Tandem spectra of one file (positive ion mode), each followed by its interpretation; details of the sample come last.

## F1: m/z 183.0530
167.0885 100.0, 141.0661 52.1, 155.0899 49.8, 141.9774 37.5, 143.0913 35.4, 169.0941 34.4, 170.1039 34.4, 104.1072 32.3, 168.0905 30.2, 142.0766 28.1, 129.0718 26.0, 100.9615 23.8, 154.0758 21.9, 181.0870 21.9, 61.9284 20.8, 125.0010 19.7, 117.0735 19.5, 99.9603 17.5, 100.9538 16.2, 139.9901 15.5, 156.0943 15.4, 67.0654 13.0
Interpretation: No confident match or formula. Eluted at 7.6 min.

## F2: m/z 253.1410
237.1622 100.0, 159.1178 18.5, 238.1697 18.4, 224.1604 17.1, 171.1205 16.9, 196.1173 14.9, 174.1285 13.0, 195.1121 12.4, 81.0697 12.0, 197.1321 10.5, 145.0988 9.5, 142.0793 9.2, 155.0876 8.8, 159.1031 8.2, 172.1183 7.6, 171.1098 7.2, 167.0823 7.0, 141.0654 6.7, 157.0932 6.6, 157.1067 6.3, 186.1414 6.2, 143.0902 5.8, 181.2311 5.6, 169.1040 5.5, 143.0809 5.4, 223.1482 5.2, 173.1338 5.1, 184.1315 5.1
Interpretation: Small ions: 81.0697 C6H9+. Eluted at 7.6 min.

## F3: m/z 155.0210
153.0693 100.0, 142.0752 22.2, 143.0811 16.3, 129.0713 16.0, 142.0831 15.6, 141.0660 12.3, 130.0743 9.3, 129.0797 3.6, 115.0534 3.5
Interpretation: No annotation. Eluted at 7.6 min.

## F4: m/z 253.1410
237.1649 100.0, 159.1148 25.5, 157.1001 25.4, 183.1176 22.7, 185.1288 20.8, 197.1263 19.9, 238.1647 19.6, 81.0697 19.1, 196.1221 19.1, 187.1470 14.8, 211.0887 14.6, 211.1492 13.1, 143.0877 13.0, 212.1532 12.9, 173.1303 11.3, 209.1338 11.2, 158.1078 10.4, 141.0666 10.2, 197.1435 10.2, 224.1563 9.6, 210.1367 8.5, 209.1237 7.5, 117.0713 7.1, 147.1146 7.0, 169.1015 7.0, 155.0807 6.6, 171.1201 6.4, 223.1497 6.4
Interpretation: Small ions: 81.0697 C6H9+. Eluted at 7.6 min.

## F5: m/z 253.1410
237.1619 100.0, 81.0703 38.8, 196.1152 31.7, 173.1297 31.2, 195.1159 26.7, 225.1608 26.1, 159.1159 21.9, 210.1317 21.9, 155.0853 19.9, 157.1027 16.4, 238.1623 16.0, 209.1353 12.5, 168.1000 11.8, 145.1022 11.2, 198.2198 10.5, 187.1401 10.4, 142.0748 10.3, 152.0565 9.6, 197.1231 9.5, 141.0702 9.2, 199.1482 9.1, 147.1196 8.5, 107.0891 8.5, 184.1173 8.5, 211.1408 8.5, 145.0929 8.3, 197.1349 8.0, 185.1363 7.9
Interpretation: Small ions: 81.0703 C6H9+. Eluted at 7.6 min.

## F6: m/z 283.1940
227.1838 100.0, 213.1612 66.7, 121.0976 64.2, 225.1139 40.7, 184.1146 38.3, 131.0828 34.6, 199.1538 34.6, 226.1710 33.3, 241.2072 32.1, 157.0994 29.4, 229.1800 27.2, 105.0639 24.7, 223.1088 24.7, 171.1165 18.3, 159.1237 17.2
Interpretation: Unassigned. Eluted at 7.6 min.

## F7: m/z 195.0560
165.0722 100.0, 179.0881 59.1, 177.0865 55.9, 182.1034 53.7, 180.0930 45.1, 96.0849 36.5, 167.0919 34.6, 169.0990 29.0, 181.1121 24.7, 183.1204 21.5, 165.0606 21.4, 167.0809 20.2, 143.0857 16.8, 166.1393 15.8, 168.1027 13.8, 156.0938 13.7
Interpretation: Small ions: 143.0857 C11H11+. Eluted at 7.7 min.

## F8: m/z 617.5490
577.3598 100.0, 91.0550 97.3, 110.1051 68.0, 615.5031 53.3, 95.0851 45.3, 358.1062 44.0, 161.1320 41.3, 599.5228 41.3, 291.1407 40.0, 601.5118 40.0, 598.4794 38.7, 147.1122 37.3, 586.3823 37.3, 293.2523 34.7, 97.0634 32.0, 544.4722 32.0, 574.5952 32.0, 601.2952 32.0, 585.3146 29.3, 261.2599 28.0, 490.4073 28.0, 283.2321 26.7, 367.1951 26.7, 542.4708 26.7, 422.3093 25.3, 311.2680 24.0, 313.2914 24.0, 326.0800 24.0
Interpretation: Small ions: 95.0851 C7H11+, 91.0550 C7H7+. Commonly read as 91.0550 (benzyl or tropylium), though other structures fit. Eluted at 7.7 min.

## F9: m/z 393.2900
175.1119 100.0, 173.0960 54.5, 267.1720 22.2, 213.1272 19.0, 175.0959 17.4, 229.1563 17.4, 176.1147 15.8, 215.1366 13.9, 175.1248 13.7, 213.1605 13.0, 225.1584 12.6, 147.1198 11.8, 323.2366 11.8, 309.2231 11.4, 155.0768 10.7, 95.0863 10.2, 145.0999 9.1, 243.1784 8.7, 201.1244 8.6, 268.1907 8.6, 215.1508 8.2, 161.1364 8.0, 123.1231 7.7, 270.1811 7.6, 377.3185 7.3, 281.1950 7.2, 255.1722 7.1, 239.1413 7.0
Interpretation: Small ions: 95.0863 C7H11+. Candidate ion formulas, none certain: C26H37N2O+ 0.15. Eluted at 7.7 min.

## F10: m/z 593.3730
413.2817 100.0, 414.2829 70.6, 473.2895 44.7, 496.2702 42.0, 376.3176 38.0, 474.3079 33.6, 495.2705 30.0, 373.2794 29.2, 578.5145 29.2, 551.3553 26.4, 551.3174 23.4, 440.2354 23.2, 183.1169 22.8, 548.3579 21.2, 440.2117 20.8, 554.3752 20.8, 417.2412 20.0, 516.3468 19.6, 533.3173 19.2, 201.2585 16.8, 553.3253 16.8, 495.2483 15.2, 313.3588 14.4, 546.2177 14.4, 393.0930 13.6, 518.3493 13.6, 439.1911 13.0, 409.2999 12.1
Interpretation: Not annotated. Eluted at 7.7 min.

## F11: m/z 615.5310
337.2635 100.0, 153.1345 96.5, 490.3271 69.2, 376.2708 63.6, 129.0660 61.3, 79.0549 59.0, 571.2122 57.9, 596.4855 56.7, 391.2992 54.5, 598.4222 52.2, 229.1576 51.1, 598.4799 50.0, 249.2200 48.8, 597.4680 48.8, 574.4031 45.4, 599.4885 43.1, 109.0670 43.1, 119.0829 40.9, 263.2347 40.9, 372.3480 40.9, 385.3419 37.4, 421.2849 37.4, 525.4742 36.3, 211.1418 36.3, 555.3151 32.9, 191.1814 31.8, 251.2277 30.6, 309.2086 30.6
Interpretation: Small ions: 129.0660 C5H9N2O2+, 79.0549 C6H7+. Eluted at 7.7 min.

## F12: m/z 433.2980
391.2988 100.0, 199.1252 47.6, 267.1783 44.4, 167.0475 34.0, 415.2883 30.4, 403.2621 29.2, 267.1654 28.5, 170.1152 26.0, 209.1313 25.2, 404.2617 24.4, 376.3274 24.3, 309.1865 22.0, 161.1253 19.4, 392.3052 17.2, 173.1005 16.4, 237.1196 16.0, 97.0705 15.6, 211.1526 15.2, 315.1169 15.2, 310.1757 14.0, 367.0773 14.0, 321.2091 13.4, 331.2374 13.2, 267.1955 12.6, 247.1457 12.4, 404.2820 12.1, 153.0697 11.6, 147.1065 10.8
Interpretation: Mass differences fit H2O to 415.2883. Eluted at 7.7 min.

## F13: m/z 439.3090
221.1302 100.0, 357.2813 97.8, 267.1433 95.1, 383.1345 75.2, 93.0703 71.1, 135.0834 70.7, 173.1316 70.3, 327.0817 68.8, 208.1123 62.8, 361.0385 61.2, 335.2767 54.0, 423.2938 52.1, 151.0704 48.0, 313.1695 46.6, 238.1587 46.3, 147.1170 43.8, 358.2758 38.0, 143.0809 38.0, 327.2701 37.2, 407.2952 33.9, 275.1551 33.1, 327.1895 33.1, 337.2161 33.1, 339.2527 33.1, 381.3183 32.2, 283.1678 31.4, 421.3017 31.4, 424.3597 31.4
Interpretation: Small ions: 147.1170 C11H15+, 93.0703 C7H9+. Eluted at 7.7 min.

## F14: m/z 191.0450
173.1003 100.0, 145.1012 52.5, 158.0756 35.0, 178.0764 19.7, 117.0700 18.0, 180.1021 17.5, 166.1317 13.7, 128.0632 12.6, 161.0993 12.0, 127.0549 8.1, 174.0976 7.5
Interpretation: No confident match or formula. Eluted at 7.7 min.

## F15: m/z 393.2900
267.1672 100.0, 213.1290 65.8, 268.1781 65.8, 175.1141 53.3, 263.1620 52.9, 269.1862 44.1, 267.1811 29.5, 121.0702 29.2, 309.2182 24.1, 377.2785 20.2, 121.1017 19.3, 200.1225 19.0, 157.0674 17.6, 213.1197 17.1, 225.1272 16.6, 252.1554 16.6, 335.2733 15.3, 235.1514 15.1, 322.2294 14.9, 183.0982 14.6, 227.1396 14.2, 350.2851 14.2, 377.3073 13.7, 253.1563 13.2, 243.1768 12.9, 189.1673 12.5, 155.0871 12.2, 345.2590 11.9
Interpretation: Mass differences fit HNCO to 350.2851. Small ions: 121.1017 C9H13+. Eluted at 7.7 min.

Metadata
Organism or sample type: Lecanicillium psalliotae
Instrument: Xevo TQ MS
Strain: H35
Medium: brown rice
Project: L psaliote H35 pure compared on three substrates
